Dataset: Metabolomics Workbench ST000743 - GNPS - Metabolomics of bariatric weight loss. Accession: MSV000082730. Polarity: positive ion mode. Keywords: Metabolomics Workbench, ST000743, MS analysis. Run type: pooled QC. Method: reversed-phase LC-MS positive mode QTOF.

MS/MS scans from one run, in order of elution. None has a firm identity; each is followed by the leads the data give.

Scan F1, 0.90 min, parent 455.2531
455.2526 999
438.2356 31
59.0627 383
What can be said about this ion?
Ion formula C26H35N2O5+; adduct and structure open. Another ion of the same compound would help confirm this.

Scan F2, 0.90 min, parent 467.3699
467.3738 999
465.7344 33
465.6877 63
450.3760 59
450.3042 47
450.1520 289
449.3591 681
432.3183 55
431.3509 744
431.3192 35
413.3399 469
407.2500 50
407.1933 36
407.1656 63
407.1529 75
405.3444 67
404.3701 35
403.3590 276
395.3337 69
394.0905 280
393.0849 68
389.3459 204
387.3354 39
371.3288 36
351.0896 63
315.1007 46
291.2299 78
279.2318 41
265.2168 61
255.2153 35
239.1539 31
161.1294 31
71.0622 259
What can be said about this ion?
Ion formula C28H51O5+; adduct and structure open. This scan alone may not settle the call.
Peaks:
467.3738 C28H51O5+ precursor
449.3591 C28H49O4+ loss of H2O
431.3509 C28H47O3+ loss of 2 H2O
413.3399 C28H45O2+ loss of 3 H2O
403.3590 C27H47O2+ loss of CH2O2 + H2O
371.3288 C26H43O+ loss of C2H8O4
291.2299 C19H31O2+
279.2318 C18H31O2+
265.2168 C17H29O2+
Candidates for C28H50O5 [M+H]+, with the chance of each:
12% CC(C)C(C)CCC(C)C1CC(O)C2C3C(O)C(O)C4(O)CC(O)CCC4(C)C3CCC12C
88% none of these

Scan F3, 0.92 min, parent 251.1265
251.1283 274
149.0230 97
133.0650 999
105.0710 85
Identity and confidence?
C14H19O4+; most likely C14H18O4 as [M+H]+. No structure assigned. Class: Benzene and substituted derivatives.
Peaks:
251.1283 C14H19O4+ precursor
149.0230 C8H5O3+
133.0650 C9H9O+
105.0710 C8H9+
